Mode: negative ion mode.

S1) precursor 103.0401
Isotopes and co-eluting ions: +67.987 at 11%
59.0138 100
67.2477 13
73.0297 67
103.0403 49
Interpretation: Ion formula C4H7O3-; adduct and structure open. Confidence 1.00. Retention 12 s. Collision energy 40.
Peak assignments: 59.0138 C2H3O2- loss of C2H4O | 73.0297 C3H5O2- loss of CH2O | 103.0403 C4H7O3- precursor

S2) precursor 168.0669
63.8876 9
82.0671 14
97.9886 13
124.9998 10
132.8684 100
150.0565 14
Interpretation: Best ion formula, uncertain: C8H10NO3-. This spectrum alone may not be enough to confirm it. Some main peaks are unassigned, so the spectrum may be mixed. The spectrum may be mixed. Retention 123 s. Collision energy 40.

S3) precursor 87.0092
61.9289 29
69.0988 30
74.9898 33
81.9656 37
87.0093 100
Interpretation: Best ion formula, uncertain: C3H3O3-. The spectrum may be mixed. Retention 223 s. Collision energy 40.

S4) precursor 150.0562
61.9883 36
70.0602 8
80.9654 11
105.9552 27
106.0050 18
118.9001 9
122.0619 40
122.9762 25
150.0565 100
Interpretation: Ion formula C8H8NO2-; adduct and structure open. The spectrum may be mixed. Retention 321 s. Collision energy 40.

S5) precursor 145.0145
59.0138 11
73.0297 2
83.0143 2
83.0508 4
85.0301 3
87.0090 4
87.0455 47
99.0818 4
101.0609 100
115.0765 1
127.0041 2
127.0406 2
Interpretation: Ion formula C5H5O5-; adduct and structure open. Some main peaks are unassigned, so the spectrum may be mixed. The spectrum may be mixed. Retention 369 s. Collision energy 40.

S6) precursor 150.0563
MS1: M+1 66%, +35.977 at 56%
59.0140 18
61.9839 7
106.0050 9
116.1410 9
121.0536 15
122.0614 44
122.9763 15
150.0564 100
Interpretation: Losses from the precursor: CO to 122.0614. Small ions: 122.0614 C7H8NO-. Retention 384 s. Collision energy 40.

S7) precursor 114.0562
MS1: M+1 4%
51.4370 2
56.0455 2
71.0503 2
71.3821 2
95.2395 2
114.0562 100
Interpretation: Ion formula C5H8NO2-; adduct and structure open. This scan alone may not settle the call. Retention 413 s. Collision energy 40.

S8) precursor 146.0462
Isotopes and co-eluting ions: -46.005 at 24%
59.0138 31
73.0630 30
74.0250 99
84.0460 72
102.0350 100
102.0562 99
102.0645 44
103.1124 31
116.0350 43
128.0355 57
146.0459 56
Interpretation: Ion formula C5H8NO4-; adduct and structure open. Likely class: Carboxylic acids and derivatives. Confidence 1.00. Retention 448 s. Collision energy 40.
Peak assignments: 59.0138 C2H3O2- loss of C3H5NO2 | 74.0250 C2H4NO2- loss of C3H4O2 | 84.0460 C4H6NO- loss of CH2O3 | 102.0562 C4H8NO2- loss of CO2 | 116.0350 C4H6NO3- loss of CH2O | 128.0355 C5H6NO3- loss of H2O | 146.0459 C5H8NO4- precursor

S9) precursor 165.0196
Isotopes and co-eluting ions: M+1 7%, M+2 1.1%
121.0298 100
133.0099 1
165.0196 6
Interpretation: Ion C8H5O4-, likely [M-H]- of C8H6O4; structure open. This scan alone may not settle the call. Confidence 0.93. Retention 473 s. Collision energy 40.
Chance of each structure for C8H6O4 [M-H]-: 44% Terephthalic acid, O=C(O)c1ccc(C(=O)O)cc1 | 56% not listed
Peak assignments: 121.0298 C7H5O2- loss of CO2 | 165.0196 C8H5O4- precursor

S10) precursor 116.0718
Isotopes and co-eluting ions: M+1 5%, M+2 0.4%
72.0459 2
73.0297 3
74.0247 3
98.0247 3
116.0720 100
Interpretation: Ion formula C5H10NO2-; adduct and structure open. Likely class: Carboxylic acids and derivatives. Confidence 1.00. Retention 542 s. Collision energy 40.
Peak assignments: 72.0459 C3H6NO- loss of C2H4O | 73.0297 C3H5O2- loss of C2H5N | 74.0247 C2H4NO2- loss of C3H6 | 116.0720 C5H10NO2- precursor

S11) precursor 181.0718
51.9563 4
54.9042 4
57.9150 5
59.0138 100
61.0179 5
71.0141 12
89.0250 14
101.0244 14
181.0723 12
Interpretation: Likely Mannitol, OCC(O)C(O)C(O)C(O)CO or a close isomer (C6H14O6, [M-H]-). Likely class: Organooxygen compounds. Confidence 0.76. Retention 572 s. Collision energy 40.
Chance of each structure for C6H14O6 [M-H]-: 76% Mannitol, OCC(O)C(O)C(O)C(O)CO | 4% 2-(hydroxymethyl)pentane-1,2,3,4,5-pentol, OCC(O)C(O)C(O)(CO)CO | 3% hexane-1,2,3,4,5,5-hexol, CC(O)(O)C(O)C(O)C(O)CO | 17% not listed
Peak assignments: 59.0138 C2H3O2- loss of C4H10O4 | 71.0141 C3H3O2- loss of C3H10O4 | 89.0250 C3H5O3- loss of C3H8O3 | 101.0244 C4H5O3- loss of C2H8O3 | 181.0723 C6H13O6- precursor

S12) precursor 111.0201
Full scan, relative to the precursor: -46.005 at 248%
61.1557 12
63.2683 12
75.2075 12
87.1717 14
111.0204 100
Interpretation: Best ion formula, uncertain: C4H3N2O2-. This scan alone may not settle the call. Retention 578 s. Collision energy 40.

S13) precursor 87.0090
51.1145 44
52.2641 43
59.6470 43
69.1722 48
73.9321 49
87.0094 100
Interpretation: Best ion formula, uncertain: C3H3O3-. This ion alone may not settle the call. Some main peaks are unassigned, so the spectrum may be mixed. Retention 668 s. Collision energy 40.

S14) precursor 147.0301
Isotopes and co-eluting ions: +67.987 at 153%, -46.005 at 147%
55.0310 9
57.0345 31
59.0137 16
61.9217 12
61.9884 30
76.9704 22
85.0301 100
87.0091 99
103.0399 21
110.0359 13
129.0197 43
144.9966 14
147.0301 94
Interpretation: Ion formula C5H7O5-; adduct and structure open. This scan alone may not settle the call. Confidence 0.98. Retention 1028 s. Collision energy 40.
Peak assignments: 57.0345 C3H5O- loss of C2H2O4 | 59.0137 C2H3O2- loss of C3H4O3 | 85.0301 C4H5O2- loss of CH2O3 | 87.0091 C3H3O3- loss of C2H4O2 | 103.0399 C4H7O3- loss of CO2 | 129.0197 C5H5O4- loss of H2O | 147.0301 C5H7O5- precursor

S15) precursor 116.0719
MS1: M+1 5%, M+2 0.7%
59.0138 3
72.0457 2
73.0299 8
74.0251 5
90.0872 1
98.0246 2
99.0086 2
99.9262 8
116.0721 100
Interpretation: Ion formula C5H10NO2-; adduct and structure open. Likely class: Carboxylic acids and derivatives. Confidence 1.00. Retention 1037 s. Collision energy 40.
Peak assignments: 59.0138 C2H3O2- loss of C3H7N | 72.0457 C3H6NO- loss of C2H4O | 73.0299 C3H5O2- loss of C2H5N | 74.0251 C2H4NO2- loss of C3H6 | 116.0721 C5H10NO2- precursor

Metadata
Sample origin: Mus musculus
Mass spectrometer: Thermo Q Exactive Plus Orbitrap
Run details: treatment: untreated; genotype: wild type; material: bone marrow-derived macrophages; chromatography: HILIC; XBridge Amide (100 x 4.6mm, 3.5um)
Project: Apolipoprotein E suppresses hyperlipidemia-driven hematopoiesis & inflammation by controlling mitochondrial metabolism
